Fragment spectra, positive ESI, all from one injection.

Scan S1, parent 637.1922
strong (>30%): 255.0653 [C15H11O4+]
medium (5-30%): 199.0755 [C13H11O2+] 221.0811 [C12H13O4+]
weak (<5%): 137.0234 [C7H5O3+]
Annotation?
Best ion formula, uncertain: C33H33O13+. (p = 0.63). Energy setting: 27.5.
Structure candidates for C33H32O13 [M+H]+, most likely first: O=C(O)CC(=O)OCC1OC(Oc2ccc3c(=O)c(-c4ccc(O)cc4)coc3c2)C(OCCc2ccccc2)C(O)(CO)C1O (27%); not listed (73%)

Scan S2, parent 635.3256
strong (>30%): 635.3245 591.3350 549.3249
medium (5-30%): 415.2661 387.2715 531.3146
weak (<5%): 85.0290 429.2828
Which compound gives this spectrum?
Mass differences fit CO2 to 591.3350, C3H2O3 to 549.3249. Fragments with one fitting formula: 85.0290 C4H5O2+. Ranked ion formulas (unconfirmed): C28H52NaO14+ (score 0.10, explains 95%). Energy setting: 27.5.

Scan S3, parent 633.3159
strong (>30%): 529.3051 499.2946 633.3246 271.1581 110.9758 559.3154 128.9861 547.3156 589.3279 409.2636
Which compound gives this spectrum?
Mass differences fit CO2 to 589.3279, C2H2O3 to 559.3154, C3H2O3 to 547.3156. Ranked ion formulas (unconfirmed): C27H55O12P2+ (score 0.11, explains 96%). Energy setting: 27.5.

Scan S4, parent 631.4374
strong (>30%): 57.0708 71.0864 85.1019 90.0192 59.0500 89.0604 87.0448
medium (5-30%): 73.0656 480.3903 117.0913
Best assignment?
Fragments with one fitting formula: 117.0913 C6H13O2+, 89.0604 C4H9O2+, 87.0448 C4H7O2+, 85.1019 C6H13+. Possible markers: 89.0604 (polyethylene glycol unit). Energy setting: 27.5.

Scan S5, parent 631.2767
strong (>30%): 599.2505 [C33H35N4O7+ (loss of CH4O)] 313.1183 [C17H17N2O4+] 458.1716 [C26H24N3O5+] 140.0707 [C7H10NO2+] 204.0657 [C11H10NO3+] 400.1659 [C24H22N3O3+]
medium (5-30%): 287.1391 [C16H19N2O3+] 122.0604 [C7H8NO+] 174.0552 [C10H8NO2+] 399.1571 [C21H23N2O6+]
What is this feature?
Tentatively C=CC1=C(C)C(=Cc2[nH]c(C3c4[nH]c(CC5NC(=O)C(C)=C5CCO)c(C)c4C(=O)C3C(=O)OC)c(CCC(=O)O)c2C)NC1=O or a related isomer (C34H38N4O8, [M+H]+). (p = 0.51). Energy setting: 27.5.
Structure candidates for C34H38N4O8 [M+H]+, most likely first: C=CC1=C(C)C(=Cc2[nH]c(C3c4[nH]c(CC5NC(=O)C(C)=C5CCO)c(C)c4C(=O)C3C(=O)OC)c(CCC(=O)O)c2C)NC1=O (38%); C=CC1=C(C)C(c2[nH]c(C3c4[nH]c(Cc5[nH]c(C=O)c(C)c5CCO)c(C)c4C(=O)C3C(=O)OC)c(CCC(=O)O)c2C)NC1=O (6%); not listed (56%)

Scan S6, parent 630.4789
strong (>30%): 89.0604 [C4H9O2+] 133.0861 [C6H13O3+] 57.0708 [C4H9+] 71.0864 [C5H11+] 85.1019 [C6H13+] 177.1124 [C8H17O4+]
medium (5-30%): 415.2537 [C18H39O10+] 59.0501 [C3H7O+] 87.0448 [C4H7O2+] 199.2058 [C13H27O+]
Identity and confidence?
Tentatively CCCCCCCCCCCOCCOCCOCCOCCOCCOCCOCCOCCOCCOCCO or a related isomer (C31H64O11, [M+NH4]+). (p = 0.59). Energy setting: 27.5.
Structure candidates for C31H64O11 [M+NH4]+, most likely first: CCCCCCCCCCCOCCOCCOCCOCCOCCOCCOCCOCCOCCOCCO (59%); not listed (41%)

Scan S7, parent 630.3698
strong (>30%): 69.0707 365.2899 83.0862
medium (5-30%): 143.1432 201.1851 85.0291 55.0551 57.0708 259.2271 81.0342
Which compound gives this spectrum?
Fragments with one fitting formula: 143.1432 C9H19O+, 85.0291 C4H5O2+, 83.0862 C6H11+, 81.0342 C5H5O+. Energy setting: 27.5.

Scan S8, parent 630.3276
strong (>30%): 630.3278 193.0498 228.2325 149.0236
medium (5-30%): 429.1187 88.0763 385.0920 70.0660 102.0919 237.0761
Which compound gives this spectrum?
Ranked ion formulas (unconfirmed): C34H48NO10+ (score 0.54, explains 81%). If C34H48NO10+: fragments: 429.1187 C22H21O9+, 385.0920 C20H17O8+, 237.0761 C12H13O5+, 228.2325 C14H30NO+, 193.0498 C10H9O4+, 149.0236 C8H5O3+. Energy setting: 27.5.

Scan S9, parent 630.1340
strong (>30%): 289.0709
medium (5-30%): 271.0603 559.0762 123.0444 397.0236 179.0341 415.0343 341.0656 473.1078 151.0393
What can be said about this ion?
Fragments with one fitting formula: 123.0444 C7H7O2+. Energy setting: 27.5.

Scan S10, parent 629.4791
strong (>30%): 611.4670 [C39H63O5+ (loss of H2O)] 93.0705 [C7H9+] 67.0551 [C5H7+] 81.0706 [C6H9+] 179.1432 [C12H19O+] 79.0550 [C6H7+] 95.0861 [C7H11+] 71.0863 [C5H11+] 335.2580 [C21H35O3+] 277.2166 [C18H29O2+]
What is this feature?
Best ion formula, uncertain: C39H65O6+. Energy setting: 27.5.

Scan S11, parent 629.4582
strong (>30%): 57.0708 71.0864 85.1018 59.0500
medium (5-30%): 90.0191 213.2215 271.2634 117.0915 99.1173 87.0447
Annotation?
Fragments with one fitting formula: 117.0915 C6H13O2+, 99.1173 C7H15+, 87.0447 C4H7O2+, 85.1018 C6H13+. Energy setting: 27.5.

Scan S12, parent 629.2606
strong (>30%): 569.2398 [C32H33N4O6+ (loss of C2H4O2)] 629.2601 [precursor] 455.2086 467.1706 453.1550
medium (5-30%): 482.1935 [C25H28N3O7+] 553.2214 439.1806 [C31H23N2O+] 468.1761 440.1858 [C28H26NO4+]
Annotation?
Best ion formula, uncertain: C34H37N4O8+. (p = 0.56). Energy setting: 27.5.

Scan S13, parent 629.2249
strong (>30%): 569.2035 [C31H29N4O7+ (loss of C2H4O2)] 629.2242 [precursor] 541.2090 [C30H29N4O6+ (loss of C3H4O3)] 441.1935 [C26H25N4O3+] 597.1981 [C32H29N4O8+ (loss of CH4O)]
medium (5-30%): 467.1722 [C27H23N4O4+] 453.1541 [C25H25O8+] 468.1801 [C29H26NO5+] 439.1361 601.2296 [C32H33N4O8+ (loss of CO)]
What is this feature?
Best ion formula, uncertain: C33H33N4O9+. (p = 0.59). Energy setting: 27.5.

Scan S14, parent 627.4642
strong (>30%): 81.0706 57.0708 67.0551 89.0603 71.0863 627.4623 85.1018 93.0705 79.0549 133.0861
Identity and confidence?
Fragments with one fitting formula: 133.0861 C6H13O3+, 93.0705 C7H9+, 89.0603 C4H9O2+, 85.1018 C6H13+, 81.0706 C6H9+, 79.0549 C6H7+. Possible markers: 133.0861 (polyethylene glycol unit), 89.0603 (polyethylene glycol unit). Energy setting: 27.5.

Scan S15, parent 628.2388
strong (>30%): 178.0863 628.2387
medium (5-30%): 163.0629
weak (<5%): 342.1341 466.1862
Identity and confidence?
Ranked ion formulas (unconfirmed): C32H38NO12+ (score 0.55, explains 100%). If C32H38NO12+: peaks explained: 466.1862 C26H28NO7+, 342.1341 C19H20NO5+, 178.0863 C10H12NO2+. Energy setting: 27.5.

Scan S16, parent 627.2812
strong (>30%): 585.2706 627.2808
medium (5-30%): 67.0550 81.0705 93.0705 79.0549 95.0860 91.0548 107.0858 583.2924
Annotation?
Mass differences fit C2H2O to 585.2706, CO2 to 583.2924. Fragments with one fitting formula: 107.0858 C8H11+, 95.0860 C7H11+, 93.0705 C7H9+, 91.0548 C7H7+, 81.0705 C6H9+, 79.0549 C6H7+. Possible markers: 91.0548 (benzyl or tropylium). Ranked ion formulas (unconfirmed): C34H43O11+ (score 0.24, explains 81%). Energy setting: 27.5.

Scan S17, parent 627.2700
strong (>30%): 314.1385 [C18H20NO4+]
medium (5-30%): 206.0966 [C15H12N+] 264.1022 [C17H14NO2+] 179.0857 [C14H11+] 234.0914 [C16H12NO+] 207.0804 [C15H11O+] 224.0838 265.1096
weak (<5%): 249.0917 [C17H13O2+]
Which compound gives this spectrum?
Best ion formula, uncertain: C36H39N2O8+. (p = 0.83). Energy setting: 27.5.

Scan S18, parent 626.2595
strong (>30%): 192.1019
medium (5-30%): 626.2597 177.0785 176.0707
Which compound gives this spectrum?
Ranked ion formulas (unconfirmed): C33H40NO11+ (score 0.57, explains 95%). If C33H40NO11+: peaks explained: 192.1019 C11H14NO2+, 176.0707 C10H10NO2+. Energy setting: 27.5.

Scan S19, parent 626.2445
strong (>30%): 164.0708 [C9H10NO2+] 626.2449 [precursor]
medium (5-30%): 137.0599 [C8H9O2+] 464.1920 [C23H30NO9+]
weak (<5%): 326.1236 [C15H20NO7+] 161.0600 [C10H9O2+]
What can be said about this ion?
Best ion formula, uncertain: C29H40NO14+. (p = 0.51). Energy setting: 27.5.

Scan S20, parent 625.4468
strong (>30%): 625.4482 [precursor] 67.0551 [C5H7+] 81.0706 [C6H9+] 607.4366 [C39H59O5+ (loss of H2O)] 79.0549 [C6H7+] 91.0549 [C7H7+] 105.0704 [C8H9+] 93.0705 [C7H9+] 119.0859 [C9H11+] 95.0861 [C7H11+]
What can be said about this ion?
Best ion formula, uncertain: C39H61O6+. (p = 0.81). Energy setting: 27.5.

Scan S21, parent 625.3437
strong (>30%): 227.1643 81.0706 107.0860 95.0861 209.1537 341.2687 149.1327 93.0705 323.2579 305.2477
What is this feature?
Ranked ion formulas (unconfirmed): C29H53O14+ (score 0.78, explains 92%). If right, neutral C29H52O14, [M+H]+. If C29H53O14+: assigned ions: 341.2687 C20H37O4+, 323.2579 C20H35O3+, 305.2477 C20H33O2+, 227.1643 C13H23O3+, 209.1537 C13H21O2+, 149.1327 C11H17+, 107.0860 C8H11+, 95.0861 C7H11+, 93.0705 C7H9+, 81.0706 C6H9+. Energy setting: 27.5.

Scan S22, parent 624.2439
strong (>30%): 266.1179 [C17H16NO2+] 624.2442 [precursor] 149.0599 [C9H9O2+] 298.1441 [C18H20NO3+]
medium (5-30%): 264.1023 [C17H14NO2+] 117.0550 [C5H9O3+] 592.2181 [C32H34NO10+ (loss of CH4O)] 91.0549 [C7H7+] 341.1384 [C20H21O5+] 119.0496 [C8H7O+]
Best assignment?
Best ion formula, uncertain: C33H38NO11+. (p = 0.57). Energy setting: 27.5.

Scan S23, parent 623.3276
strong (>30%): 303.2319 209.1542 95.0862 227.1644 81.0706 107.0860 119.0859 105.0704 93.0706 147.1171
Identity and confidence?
Ranked ion formulas (unconfirmed): C29H51O14+ (score 0.83, explains 100%); C33H53O7P2+ (score 0.14, explains 100%). If right, neutral C29H50O14, [M+H]+. If C29H51O14+: main product ions: 303.2319 C20H31O2+, 227.1644 C13H23O3+, 209.1542 C13H21O2+, 147.1171 C11H15+, 119.0859 C9H11+, 107.0860 C8H11+, 105.0704 C8H9+, 95.0862 C7H11+, 93.0706 C7H9+, 81.0706 C6H9+. Energy setting: 27.5.

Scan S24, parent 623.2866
strong (>30%): 623.2865 [precursor]
medium (5-30%): 563.2653 [C34H35N4O4+ (loss of C2H4O2)] 533.2550 [C33H33N4O3+ (loss of C3H6O3)] 445.2013 67.0551 [C5H7+] 477.2300 [C30H29N4O2+] 79.0549 [C6H7+] 275.2008 [C18H27O2+] 476.2199
weak (<5%): 446.2093
Annotation?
Best ion formula, uncertain: C36H39N4O6+. (p = 0.63). Energy setting: 27.5.

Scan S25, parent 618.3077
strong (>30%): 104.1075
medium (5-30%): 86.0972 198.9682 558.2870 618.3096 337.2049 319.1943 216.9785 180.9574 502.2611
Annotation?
Mass differences fit C2H4O2 to 558.2870. Fragments with one fitting formula: 104.1075 C5H14NO+, 86.0972 C5H12N+. Possible markers: 104.1075 (choline), 86.0972 (leucine or isoleucine immonium). Energy setting: 27.5.

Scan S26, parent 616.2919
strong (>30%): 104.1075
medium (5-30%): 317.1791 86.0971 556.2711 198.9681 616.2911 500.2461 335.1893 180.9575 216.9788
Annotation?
Mass differences fit C2H4O2 to 556.2711. Fragments with one fitting formula: 104.1075 C5H14NO+, 86.0971 C5H12N+. Possible markers: 104.1075 (choline). Energy setting: 27.5.

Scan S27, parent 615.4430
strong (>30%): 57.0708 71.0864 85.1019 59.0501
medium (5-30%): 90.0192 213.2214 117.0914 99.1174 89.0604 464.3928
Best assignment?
Fragments with one fitting formula: 117.0914 C6H13O2+, 99.1174 C7H15+, 89.0604 C4H9O2+, 85.1019 C6H13+. Energy setting: 27.5.

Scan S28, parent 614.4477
strong (>30%): 71.0863 [C5H11+] 57.0708 [C4H9+] 73.0292 [C3H5O2+] 85.1019 [C6H13+] 89.0604 [C4H9O2+] 133.0861 [C6H13O3+]
medium (5-30%): 177.1124 [C8H17O4+] 614.4448 [precursor] 59.0501 [C3H7O+] 205.1077 [C9H17O5+]
Which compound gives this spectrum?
Best ion formula, uncertain: C30H64NO11+. The call may need more than this one scan. (p = 0.69). Energy setting: 27.5.

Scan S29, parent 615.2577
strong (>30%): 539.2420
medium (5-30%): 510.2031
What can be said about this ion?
Ranked ion formulas (unconfirmed): C36H39O9+ (score 0.18, explains 93%). Energy setting: 27.5.

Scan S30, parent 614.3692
strong (>30%): 614.3693 [precursor] 137.0598 [C8H9O2+] 91.0548 [C7H7+]
medium (5-30%): 386.2690 [C24H36NO3+] 368.2585 [C24H34NO2+] 119.0495 [C8H7O+] 478.3163 [C27H44NO6+] 460.3063 [C27H42NO5+]
weak (<5%): 340.2635 [C23H34NO+] 404.2797 [C24H38NO4+]
What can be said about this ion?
Best ion formula, uncertain: C35H52NO8+. (p = 0.78). Energy setting: 27.5.

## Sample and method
Study organism: Erythrina variegata
MS platform: Q Exactive
Study: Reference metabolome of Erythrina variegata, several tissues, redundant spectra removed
